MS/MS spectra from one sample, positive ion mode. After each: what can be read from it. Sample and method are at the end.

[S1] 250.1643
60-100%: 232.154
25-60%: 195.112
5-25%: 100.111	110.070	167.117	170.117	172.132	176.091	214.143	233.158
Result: Losses from the precursor: H2O to 232.154, 2 H2O to 214.143. Ion C11H24NO5+, likely [M+H]+ of C11H23NO5; structure open. A better scan would help confirm this. Retention 0.4 min.
Chance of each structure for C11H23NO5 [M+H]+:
15% 3,4,5,6-tetrahydroxy-2-(pentylamino)hexanal, CCCCCNC(C=O)C(O)C(O)C(O)CO
6% CC(C)CCNC(C=O)C(O)C(O)C(O)CO (in silico)
4% CC(C)CCNCC1OC(O)(CO)C(O)C1O
75% other

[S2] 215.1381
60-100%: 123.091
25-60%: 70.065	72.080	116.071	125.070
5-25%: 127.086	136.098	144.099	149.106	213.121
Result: Small ions: 116.071 C5H10NO2+, 72.080 C4H10N+, 70.065 C4H8N+. Commonly read as 70.065 (proline immonium), though other structures fit. Formula candidates: C10H19N2O3+, score 0.35. Retention 0.4 min.

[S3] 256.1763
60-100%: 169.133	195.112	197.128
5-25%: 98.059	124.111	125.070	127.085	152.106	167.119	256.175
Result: Fragments: 197.128 C10H17N2O2+, 195.112 C10H15N2O2+, 169.133 C9H17N2O+, 167.119 C9H15N2O+, 152.106 C9H14NO+, 98.059 C5H8NO+. Ion formula probably C11H22N5O2+. Likely class: Carboxylic acids and derivatives. Retention 0.5 min.
Chance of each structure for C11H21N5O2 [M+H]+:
16% CC(C)C1NC(=O)C(CCCNC(=N)N)NC1=O (in silico)
84% other

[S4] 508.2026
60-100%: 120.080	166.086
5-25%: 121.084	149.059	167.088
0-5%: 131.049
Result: Ion formula probably C21H34NO13+. Another ion of the same compound would help confirm this. Retention 0.5 min.

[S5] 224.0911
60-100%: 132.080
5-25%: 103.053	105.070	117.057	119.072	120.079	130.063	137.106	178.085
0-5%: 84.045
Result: Losses from the precursor: CH2O2 to 178.085. Tentatively 2-(carboxymethylamino)-3-phenylpropanoic acid, O=C(O)CNC(Cc1ccccc1)C(=O)O (C11H13NO4, [M+H]+). Likely class: Carboxylic acids and derivatives. Retention 0.6 min.
Chance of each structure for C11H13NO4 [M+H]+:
58% 2-(carboxymethylamino)-3-phenylpropanoic acid, O=C(O)CNC(Cc1ccccc1)C(=O)O
42% other

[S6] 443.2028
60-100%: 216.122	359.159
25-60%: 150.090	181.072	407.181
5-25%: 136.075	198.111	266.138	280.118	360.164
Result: Losses from the precursor: 2 H2O to 407.181. Fragments: 359.159 C19H23N2O5+, 216.122 C10H18NO4+, 150.090 C9H12NO+. Ion C20H31N2O9+, likely [M+H]+ of C20H30N2O9; structure open. Retention 0.7 min.
Chance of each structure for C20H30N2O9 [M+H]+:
18% CC(C)C(NCC1(O)OCC(O)C(O)C1O)C(=O)NC(Cc1ccc(O)cc1)C(=O)O
10% CC(C)C(NCC(=O)C(O)C(O)C(O)CO)C(=O)NC(Cc1ccc(O)cc1)C(=O)O (in silico)
72% other

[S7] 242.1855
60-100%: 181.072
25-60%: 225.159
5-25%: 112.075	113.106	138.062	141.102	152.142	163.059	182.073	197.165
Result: Losses from the precursor: NH3 to 225.159. Fragments: 225.159 C12H21N2O2+, 197.165 C11H21N2O+, 152.142 C10H18N+, 141.102 C7H13N2O+, 113.106 C6H13N2+, 112.075 C6H10NO+. Ion formula probably C12H24N3O2+. Much of the strong signal is not assigned to this ion. Retention 0.7 min.

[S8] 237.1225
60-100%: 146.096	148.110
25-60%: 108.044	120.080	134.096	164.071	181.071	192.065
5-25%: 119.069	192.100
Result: Losses from the precursor: CH3NO to 192.100, C2H7N to 192.065. Ion formula probably C12H17N2O3+. Another ion of the same compound would help confirm this. Retention 0.7 min.

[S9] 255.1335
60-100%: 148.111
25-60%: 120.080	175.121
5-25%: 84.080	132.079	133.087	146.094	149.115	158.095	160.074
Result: Main product ions: 175.121 C11H15N2+, 148.111 C10H14N+, 120.080 C8H10N+, 84.080 C5H10N+. Ion C12H19N2O4+, likely [M+H]+ of C12H18N2O4; structure open. Retention 0.8 min.
Chance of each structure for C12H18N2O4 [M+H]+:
30% pyrraline, NC(CCCCn1c(C=O)ccc1CO)C(=O)O
70% other

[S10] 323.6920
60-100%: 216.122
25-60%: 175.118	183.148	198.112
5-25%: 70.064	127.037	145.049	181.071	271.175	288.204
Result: Small ions: 70.064 C4H8N+. Retention 0.8 min.

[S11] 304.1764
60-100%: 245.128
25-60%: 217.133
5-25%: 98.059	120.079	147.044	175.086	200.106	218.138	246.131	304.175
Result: Likely N=C(N)NCCCC1NC(=O)C(Cc2ccccc2)NC1=O or a close isomer (C15H21N5O2, [M+H]+). Retention 0.8 min.
Chance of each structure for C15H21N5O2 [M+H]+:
74% N=C(N)NCCCC1NC(=O)C(Cc2ccccc2)NC1=O
26% other

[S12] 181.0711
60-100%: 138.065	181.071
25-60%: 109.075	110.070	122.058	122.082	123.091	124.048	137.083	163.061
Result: Losses from the precursor: HNCO to 138.065. Main product ions: 163.061 C7H7N4O+, 138.065 C6H8N3O+, 109.075 C6H9N2+. Tentatively Theobromine, Cn1cnc2c1c(=O)[nH]c(=O)n2C (C7H8N4O2, [M+H]+). Retention 0.9 min.
Chance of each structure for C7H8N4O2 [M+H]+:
56% Theobromine, Cn1cnc2c1c(=O)[nH]c(=O)n2C
44% other

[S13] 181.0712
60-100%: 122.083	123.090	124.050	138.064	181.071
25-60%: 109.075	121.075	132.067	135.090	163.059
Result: Losses from the precursor: H2O to 163.059, HNCO to 138.064. Main product ions: 163.059 C7H7N4O+, 138.064 C6H8N3O+, 124.050 C5H6N3O+, 109.075 C6H9N2+. Ion C7H9N4O2+, likely [M+H]+ of C7H8N4O2; structure open. Retention 0.9 min.

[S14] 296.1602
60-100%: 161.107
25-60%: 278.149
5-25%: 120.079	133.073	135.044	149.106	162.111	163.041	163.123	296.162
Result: Losses from the precursor: H2O to 278.149. Formula candidates: C14H22N3O4+, score 0.89. Top candidate: [M+H]+ of C14H21N3O4. If C14H22N3O4+: peaks explained: 278.149 C14H20N3O3+, 161.107 C10H13N2+, 120.079 C8H10N+. Retention 0.9 min.

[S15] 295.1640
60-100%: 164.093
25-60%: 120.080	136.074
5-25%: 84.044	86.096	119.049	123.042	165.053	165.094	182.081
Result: Main product ions: 165.053 C9H9O3+, 164.093 C6H14NO4+, 136.074 C8H10NO+, 123.042 C7H7O2+, 120.080 C8H10N+, 86.096 C5H12N+. Likely H-Leu-Tyr-OH, CC(C)CC(N)C(=O)NC(Cc1ccc(O)cc1)C(=O)O or a close isomer (C15H22N2O4, [M+H]+). Likely class: Carboxylic acids and derivatives. Retention 1.1 min.
Chance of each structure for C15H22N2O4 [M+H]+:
15% H-Leu-Tyr-OH, CC(C)CC(N)C(=O)NC(Cc1ccc(O)cc1)C(=O)O
8% Ile-Tyr, CCC(C)C(N)C(=O)NC(Cc1ccc(O)cc1)C(=O)O
4% 2-(6-aminohexanoylamino)-3-(4-hydroxyphenyl)propanoic acid, NCCCCCC(=O)NC(Cc1ccc(O)cc1)C(=O)O
73% other

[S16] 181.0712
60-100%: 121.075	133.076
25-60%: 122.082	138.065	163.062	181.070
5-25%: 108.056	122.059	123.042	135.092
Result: Losses from the precursor: HNCO to 138.065. Assigned ions: 163.062 C7H7N4O+, 138.065 C6H8N3O+. Ion formula C7H9N4O2+; adduct and structure open. Possibly formed in the source. Retention 1.1 min.

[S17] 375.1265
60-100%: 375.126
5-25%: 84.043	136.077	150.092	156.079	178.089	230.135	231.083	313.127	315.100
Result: Ion formula C14H24NaO10+; adduct and structure open. Another ion of the same compound would help confirm this. Retention 1.2 min.

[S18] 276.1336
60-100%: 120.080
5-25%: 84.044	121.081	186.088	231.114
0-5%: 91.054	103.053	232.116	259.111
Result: Main product ions: 231.114 C13H15N2O2+, 186.088 C7H12N3O3+, 120.080 C8H10N+. [M+H]+ of C14H17N3O3; a weak lead is Cyclo(S-Phe-S-Gln), NC(=O)CCC1NC(=O)C(Cc2ccccc2)NC1=O or something close to it. Retention 1.2 min.
Chance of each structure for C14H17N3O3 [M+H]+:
66% Cyclo(S-Phe-S-Gln), NC(=O)CCC1NC(=O)C(Cc2ccccc2)NC1=O
34% other

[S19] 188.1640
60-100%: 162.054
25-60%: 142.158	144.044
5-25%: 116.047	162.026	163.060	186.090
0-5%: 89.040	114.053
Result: Losses from the precursor: CH2O2 to 142.158. Small ions: 142.158 C9H20N+. Retention 1.3 min.

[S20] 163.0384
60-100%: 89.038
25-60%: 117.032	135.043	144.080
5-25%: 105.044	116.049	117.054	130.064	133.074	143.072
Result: Losses from the precursor: CO to 135.043, CH2O2 to 117.032, C2H2O3 to 89.038. Formula candidates: C9H7O3+, score 0.91. Top candidate: [M+H]+ of C9H6O3. If C9H7O3+: main product ions: 135.043 C8H7O2+, 117.032 C8H5O+, 89.038 C7H5+. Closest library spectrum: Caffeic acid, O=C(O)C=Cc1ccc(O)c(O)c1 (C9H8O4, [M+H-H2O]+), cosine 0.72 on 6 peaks; too weak to name it. Retention 1.3 min.

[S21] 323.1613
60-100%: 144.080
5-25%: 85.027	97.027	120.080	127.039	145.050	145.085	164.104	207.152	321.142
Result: Losses from the precursor: C8H13NO5 to 120.080. Retention 1.5 min.

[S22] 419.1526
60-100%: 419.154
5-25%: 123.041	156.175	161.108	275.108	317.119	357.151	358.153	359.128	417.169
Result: Losses from the precursor: C2H4O2 to 359.128. Small ions: 156.175 C10H22N+. Retention 1.5 min.

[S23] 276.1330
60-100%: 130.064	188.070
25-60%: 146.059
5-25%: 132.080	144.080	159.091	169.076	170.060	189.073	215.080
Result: [M+H]+ of C14H17N3O3; a weak lead is Alanyl-tryptophan, CC(N)C(=O)NC(Cc1c[nH]c2ccccc12)C(=O)O or something close to it. Retention 1.7 min.
Chance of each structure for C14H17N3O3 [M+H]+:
69% Alanyl-tryptophan, CC(N)C(=O)NC(Cc1c[nH]c2ccccc12)C(=O)O
31% other

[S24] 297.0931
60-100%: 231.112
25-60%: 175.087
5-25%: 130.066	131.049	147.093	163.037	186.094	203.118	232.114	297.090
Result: Formula candidates: C10H21N2O4S2+, score 0.09. Retention 1.9 min.

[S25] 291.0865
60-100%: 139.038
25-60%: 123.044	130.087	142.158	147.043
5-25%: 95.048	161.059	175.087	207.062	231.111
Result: Main product ions: 207.062 C11H11O4+, 161.059 C10H9O2+, 147.043 C9H7O2+, 139.038 C7H7O3+, 123.044 C7H7O2+, 95.048 C6H7O+. Tentatively epicatechin, Oc1cc(O)c2c(c1)OC(c1ccc(O)c(O)c1)C(O)C2 (C15H14O6, [M+H]+). Retention 1.9 min.
Chance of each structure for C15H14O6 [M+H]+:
56% epicatechin, Oc1cc(O)c2c(c1)OC(c1ccc(O)c(O)c1)C(O)C2
5% 3`,4,4`,5,7-Pentahydroxyflavan, Oc1cc(O)c2c(c1)OC(c1ccc(O)c(O)c1)CC2O
39% other

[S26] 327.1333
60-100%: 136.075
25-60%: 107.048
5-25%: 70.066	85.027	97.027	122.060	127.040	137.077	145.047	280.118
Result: Likely O=C1NC(Cc2ccc(O)cc2)C(=O)NC1Cc1ccc(O)cc1 or a close isomer (C18H18N2O4, [M+H]+). Likely class: Carboxylic acids and derivatives. Retention 1.9 min.
Chance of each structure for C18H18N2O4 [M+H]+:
75% O=C1NC(Cc2ccc(O)cc2)C(=O)NC1Cc1ccc(O)cc1
25% other

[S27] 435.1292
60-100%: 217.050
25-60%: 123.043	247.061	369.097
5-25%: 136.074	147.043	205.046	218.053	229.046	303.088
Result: Losses from the precursor: C5H8O4 to 303.088. Fragments: 369.097 C20H17O7+, 247.061 C13H11O5+, 217.050 C12H9O4+, 123.043 C7H7O2+. Ion C21H23O10+, likely [M+H]+ of C21H22O10; structure open. Retention 2.0 min.

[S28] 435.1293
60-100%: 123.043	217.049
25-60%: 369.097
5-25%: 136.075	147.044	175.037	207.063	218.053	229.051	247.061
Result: Main product ions: 369.097 C20H17O7+, 217.049 C12H9O4+, 123.043 C7H7O2+. Ion C21H23O10+, likely [M+H]+ of C21H22O10; structure open. Retention 2.0 min.

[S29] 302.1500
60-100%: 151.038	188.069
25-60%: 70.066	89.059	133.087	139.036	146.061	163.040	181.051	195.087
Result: Small ions: 89.059 C4H9O2+, 70.066 C4H8N+. Commonly read as 89.059 (polyethylene glycol unit), 70.066 (proline immonium), though other structures fit. Retention 2.2 min.

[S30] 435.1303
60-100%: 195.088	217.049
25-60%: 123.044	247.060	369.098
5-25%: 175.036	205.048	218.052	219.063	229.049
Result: Fragments: 369.098 C20H17O7+, 247.060 C13H11O5+, 229.049 C13H9O4+, 217.049 C12H9O4+, 175.036 C10H7O3+, 123.044 C7H7O2+. Ion C21H23O10+, likely [M+H]+ of C21H22O10; structure open. Retention 2.2 min.

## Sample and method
Source given for the study: food metagenome
Instrument: maXis
Study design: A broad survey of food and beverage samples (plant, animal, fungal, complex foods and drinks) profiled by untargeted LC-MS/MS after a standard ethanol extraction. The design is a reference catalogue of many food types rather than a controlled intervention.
Sample metadata: food category: food_source_plant; material: Chocolate_syrup_thin_type; method: C18 reverse phase UHPLC, ESI positive, Bruker maXis impact HD; extract: ethanol-water (19:1); setting: solid material, frozen
Data set: GFOP - Food - Beverage - Data set 1
